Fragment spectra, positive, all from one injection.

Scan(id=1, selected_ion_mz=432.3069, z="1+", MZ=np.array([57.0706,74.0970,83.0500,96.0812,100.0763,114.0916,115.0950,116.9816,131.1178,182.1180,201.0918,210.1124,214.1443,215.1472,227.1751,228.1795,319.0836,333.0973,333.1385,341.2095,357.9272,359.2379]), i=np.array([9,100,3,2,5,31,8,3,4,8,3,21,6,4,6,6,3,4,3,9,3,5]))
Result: Ranked ion formulas (unconfirmed): C21H42N3O6+, score 0.28. Fragments with one fitting formula: 114.0916 C6H12NO+, 100.0763 C5H10NO+, 74.0970 C4H12N+, 57.0706 C4H9+. RT = 165 s

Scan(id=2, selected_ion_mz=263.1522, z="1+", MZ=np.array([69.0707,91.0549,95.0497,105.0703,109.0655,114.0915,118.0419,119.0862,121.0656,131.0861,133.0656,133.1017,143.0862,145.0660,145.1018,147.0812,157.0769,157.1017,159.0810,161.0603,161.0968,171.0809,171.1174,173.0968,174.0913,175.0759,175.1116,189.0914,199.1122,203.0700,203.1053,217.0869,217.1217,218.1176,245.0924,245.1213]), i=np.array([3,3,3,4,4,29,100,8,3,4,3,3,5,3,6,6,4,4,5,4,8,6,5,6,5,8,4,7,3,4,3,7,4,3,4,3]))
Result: Fragments with one fitting formula: 171.1174 C13H15+, 145.1018 C11H13+, 119.0862 C9H11+, 114.0915 C6H12NO+. RT = 166 s

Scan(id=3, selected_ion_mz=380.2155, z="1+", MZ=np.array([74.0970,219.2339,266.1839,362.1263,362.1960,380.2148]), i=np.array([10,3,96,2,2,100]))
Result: C17H31N3NaO5+; most likely C17H31N3O5 as [M+Na]+. No structure assigned. This ion alone may not settle the call. (p = 0.74). RT = 166 s.
Peak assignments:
  74.0970 C4H12N+
  266.1839 C12H25N3NaO2+
  380.2148 C17H31N3NaO5+ (precursor)

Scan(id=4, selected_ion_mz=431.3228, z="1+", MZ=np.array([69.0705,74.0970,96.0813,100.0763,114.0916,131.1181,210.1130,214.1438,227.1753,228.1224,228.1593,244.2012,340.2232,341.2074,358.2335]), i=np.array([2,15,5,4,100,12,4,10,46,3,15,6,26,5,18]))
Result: Ranked ion formulas (unconfirmed): C21H43N4O5+, score 0.31. Fragments with one fitting formula: 131.1181 C6H15N2O+, 114.0916 C6H12NO+, 74.0970 C4H12N+. RT = 166 s

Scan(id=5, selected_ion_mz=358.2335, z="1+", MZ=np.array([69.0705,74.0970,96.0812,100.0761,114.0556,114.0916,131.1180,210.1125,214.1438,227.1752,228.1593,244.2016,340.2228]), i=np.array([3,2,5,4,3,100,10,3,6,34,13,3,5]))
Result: C17H32N3O5+; most likely C17H31N3O5 as [M+H]+. No structure assigned. (p = 0.80). RT = 166 s.
Structure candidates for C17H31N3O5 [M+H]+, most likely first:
  NC(=O)CCCCCNC(=O)CCCCCNC(=O)CCCC(=O)O (in silico) 16%
  something else 84%
Peak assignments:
  96.0812 C6H10N+
  100.0761 C5H10NO+
  114.0916 C6H12NO+
  131.1180 C6H15N2O+
  214.1438 C11H20NO3+
  227.1752 C12H23N2O2+
  228.1593 C12H22NO3+

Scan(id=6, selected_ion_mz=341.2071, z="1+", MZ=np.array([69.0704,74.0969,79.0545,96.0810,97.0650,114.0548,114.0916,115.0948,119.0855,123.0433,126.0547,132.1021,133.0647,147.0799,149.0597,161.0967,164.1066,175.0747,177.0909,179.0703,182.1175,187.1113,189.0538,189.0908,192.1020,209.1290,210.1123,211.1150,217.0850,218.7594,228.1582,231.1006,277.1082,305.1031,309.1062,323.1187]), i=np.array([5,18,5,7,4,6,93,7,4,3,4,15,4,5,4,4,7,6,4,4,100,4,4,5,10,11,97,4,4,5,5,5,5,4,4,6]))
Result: C17H29N2O5+; most likely C17H28N2O5 as [M+H]+. No structure assigned. (p = 0.90). RT = 167 s.
Peak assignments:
  69.0704 C5H9+
  74.0969 C4H12N+
  79.0545 C6H7+
  96.0810 C6H10N+
  97.0650 C6H9O+
  114.0548 C5H8NO2+
  114.0916 C6H12NO+
  126.0547 C6H8NO2+
  132.1021 C6H14NO2+
  147.0799 C10H11O+
  164.1066 C10H14NO+
  182.1175 C10H16NO2+
  192.1020 C11H14NO2+
  209.1290 C11H17N2O2+
  210.1123 C11H16NO3+

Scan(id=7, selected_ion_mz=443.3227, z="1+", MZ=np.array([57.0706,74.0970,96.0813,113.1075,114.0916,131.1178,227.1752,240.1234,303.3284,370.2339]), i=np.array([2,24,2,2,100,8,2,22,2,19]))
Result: Ranked ion formulas (unconfirmed): C22H43N4O5+, score 0.69. The first would be C22H42N4O5 as [M+H]+. Under C22H43N4O5+: fragment formulas: 370.2339 C18H32N3O5+, 240.1234 C12H18NO4+, 131.1178 C6H15N2O+, 114.0916 C6H12NO+, 74.0970 C4H12N+. RT = 169 s

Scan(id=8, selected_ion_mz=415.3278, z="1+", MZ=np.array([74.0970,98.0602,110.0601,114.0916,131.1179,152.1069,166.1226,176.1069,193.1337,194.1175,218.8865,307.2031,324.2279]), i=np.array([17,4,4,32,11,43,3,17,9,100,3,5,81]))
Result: Fragments with one fitting formula: 152.1069 C9H14NO+, 131.1179 C6H15N2O+, 114.0916 C6H12NO+, 74.0970 C4H12N+. RT = 170 s

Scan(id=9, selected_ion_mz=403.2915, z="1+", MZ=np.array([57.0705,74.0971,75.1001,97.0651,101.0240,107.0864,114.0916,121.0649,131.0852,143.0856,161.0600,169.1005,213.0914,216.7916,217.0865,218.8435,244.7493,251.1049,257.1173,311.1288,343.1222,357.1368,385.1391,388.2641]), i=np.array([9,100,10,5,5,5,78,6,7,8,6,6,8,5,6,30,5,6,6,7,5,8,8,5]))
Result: Best ion formula, uncertain: C19H39N4O5+. This ion alone may not settle the call. (p = 0.83). RT = 172 s.
Peak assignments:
  57.0705 C4H9+
  74.0971 C4H12N+
  97.0651 C6H9O+
  101.0240 C4H5O3+
  107.0864 C8H11+
  114.0916 C6H12NO+
  121.0649 C8H9O+
  131.0852 C10H11+
  143.0856 C11H11+
  161.0600 C10H9O2+
  213.0914 C14H13O2+
  217.0865 C13H13O3+

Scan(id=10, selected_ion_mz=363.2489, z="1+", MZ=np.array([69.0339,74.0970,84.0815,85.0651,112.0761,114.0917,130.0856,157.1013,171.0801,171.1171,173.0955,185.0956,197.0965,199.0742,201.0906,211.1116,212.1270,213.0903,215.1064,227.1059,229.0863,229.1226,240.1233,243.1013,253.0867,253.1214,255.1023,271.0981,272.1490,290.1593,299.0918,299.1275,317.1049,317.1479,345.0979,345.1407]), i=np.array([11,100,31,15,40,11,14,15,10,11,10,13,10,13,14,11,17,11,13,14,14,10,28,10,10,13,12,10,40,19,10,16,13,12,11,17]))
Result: Fragments with one fitting formula: 157.1013 C12H13+, 114.0917 C6H12NO+, 112.0761 C6H10NO+, 85.0651 C5H9O+, 84.0815 C5H10N+, 74.0970 C4H12N+, 69.0339 C4H5O+. RT = 174 s

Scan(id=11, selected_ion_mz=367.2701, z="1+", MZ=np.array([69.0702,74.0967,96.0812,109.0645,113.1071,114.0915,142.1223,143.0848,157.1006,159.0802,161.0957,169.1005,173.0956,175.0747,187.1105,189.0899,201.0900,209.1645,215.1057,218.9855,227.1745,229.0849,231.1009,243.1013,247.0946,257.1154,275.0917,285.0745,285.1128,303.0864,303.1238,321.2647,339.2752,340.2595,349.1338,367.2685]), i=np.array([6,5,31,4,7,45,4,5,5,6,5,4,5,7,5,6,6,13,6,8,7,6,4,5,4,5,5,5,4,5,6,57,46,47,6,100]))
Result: Mass differences fit HCN to 340.2595, CO to 339.2752, CH2O2 to 321.2647. Fragments with one fitting formula: 114.0915 C6H12NO+, 113.1071 C6H13N2+, 96.0812 C6H10N+, 74.0967 C4H12N+, 69.0702 C5H9+. RT = 177 s

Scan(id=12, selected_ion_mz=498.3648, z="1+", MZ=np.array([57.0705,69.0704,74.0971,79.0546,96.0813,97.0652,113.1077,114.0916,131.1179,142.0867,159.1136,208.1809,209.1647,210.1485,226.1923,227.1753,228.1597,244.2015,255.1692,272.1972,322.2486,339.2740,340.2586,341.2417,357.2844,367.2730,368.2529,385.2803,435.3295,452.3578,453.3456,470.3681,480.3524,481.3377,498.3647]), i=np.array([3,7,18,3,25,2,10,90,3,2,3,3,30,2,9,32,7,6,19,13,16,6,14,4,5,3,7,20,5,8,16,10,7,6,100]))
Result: Best ion formula, uncertain: C25H48N5O5+. (p = 0.52). RT = 177 s.
Peak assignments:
  69.0704 C5H9+
  74.0971 C4H12N+
  96.0813 C6H10N+
  113.1077 C6H13N2+
  114.0916 C6H12NO+
  209.1647 C12H21N2O+
  226.1923 C12H24N3O+
  227.1753 C12H23N2O2+
  228.1597 C12H22NO3+
  255.1692 C11H21N5O2+•
  272.1972 C13H26N3O3+
  453.3456 C24H45N4O4+
  498.3647 C25H48N5O5+ (precursor)

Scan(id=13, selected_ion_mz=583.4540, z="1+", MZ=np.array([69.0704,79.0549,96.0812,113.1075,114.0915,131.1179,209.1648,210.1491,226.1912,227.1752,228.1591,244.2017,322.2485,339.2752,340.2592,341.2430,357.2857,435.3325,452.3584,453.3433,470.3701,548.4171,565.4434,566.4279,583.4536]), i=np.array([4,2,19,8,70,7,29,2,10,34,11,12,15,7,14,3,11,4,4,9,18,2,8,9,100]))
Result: C30H59N6O5+; most likely C30H58N6O5 as [M+H]+. No structure assigned. (p = 0.72). RT = 178 s.
Peak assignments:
  69.0704 C5H9+
  96.0812 C6H10N+
  113.1075 C6H13N2+
  114.0915 C6H12NO+
  131.1179 C6H15N2O+
  209.1648 C12H21N2O+
  226.1912 C12H24N3O+
  227.1752 C12H23N2O2+
  322.2485 C16H30N6O+•
  340.2592 C16H32N6O2+•
  453.3433 C24H45N4O4+
  470.3701 C24H48N5O4+
  565.4434 C30H57N6O4+
  566.4279 C30H56N5O5+
  583.4536 C30H59N6O5+ (precursor)

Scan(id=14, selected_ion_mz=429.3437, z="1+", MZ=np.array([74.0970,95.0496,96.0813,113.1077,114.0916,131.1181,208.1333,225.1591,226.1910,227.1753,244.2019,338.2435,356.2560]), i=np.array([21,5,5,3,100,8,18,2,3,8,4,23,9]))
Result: Ranked ion formulas (unconfirmed): C22H45N4O4+, score 0.22. Fragments with one fitting formula: 131.1181 C6H15N2O+, 114.0916 C6H12NO+, 74.0970 C4H12N+. RT = 180 s

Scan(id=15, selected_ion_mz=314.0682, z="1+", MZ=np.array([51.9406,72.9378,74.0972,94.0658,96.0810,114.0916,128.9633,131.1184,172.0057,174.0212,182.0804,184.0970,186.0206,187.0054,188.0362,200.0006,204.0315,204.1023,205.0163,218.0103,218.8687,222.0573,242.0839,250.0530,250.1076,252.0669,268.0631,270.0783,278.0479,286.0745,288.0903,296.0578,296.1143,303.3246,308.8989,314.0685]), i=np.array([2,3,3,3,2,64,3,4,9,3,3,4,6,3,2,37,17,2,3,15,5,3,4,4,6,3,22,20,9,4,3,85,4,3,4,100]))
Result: Likely iron adduct ion: FeC13H19N2O2Na+. (p = 0.72). RT = 183 s

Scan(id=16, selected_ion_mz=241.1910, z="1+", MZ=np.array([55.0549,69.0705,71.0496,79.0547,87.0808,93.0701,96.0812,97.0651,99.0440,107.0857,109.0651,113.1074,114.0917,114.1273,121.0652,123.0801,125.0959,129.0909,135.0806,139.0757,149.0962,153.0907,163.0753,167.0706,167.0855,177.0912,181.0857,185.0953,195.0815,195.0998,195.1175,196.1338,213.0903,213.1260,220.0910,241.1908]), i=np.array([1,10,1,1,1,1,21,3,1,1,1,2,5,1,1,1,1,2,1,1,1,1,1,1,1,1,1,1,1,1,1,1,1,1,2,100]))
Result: Best ion formula, uncertain: C13H25N2O2+. (p = 0.75). RT = 188 s.
Peak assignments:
  69.0705 C5H9+
  79.0547 C6H7+
  93.0701 C7H9+
  96.0812 C6H10N+
  97.0651 C6H9O+
  107.0857 C8H11+
  109.0651 C7H9O+
  113.1074 C6H13N2+
  114.0917 C6H12NO+
  129.0909 C7H13O2+
  139.0757 C8H11O2+
  149.0962 C10H13O+
  241.1908 C13H25N2O2+ (precursor)

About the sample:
Source given for the study: environmental samples
Instrument: Q Exactive
Setting: shipboard incubation experiment
Material: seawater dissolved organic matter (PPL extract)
Depth: 5m
Method: LC-MS/MS positive mode, Q Exactive
Time: start (T0)
Project: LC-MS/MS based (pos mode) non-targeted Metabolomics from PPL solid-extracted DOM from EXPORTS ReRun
Tags: dom, EXPORTS, Marine Metabolomics
Accession: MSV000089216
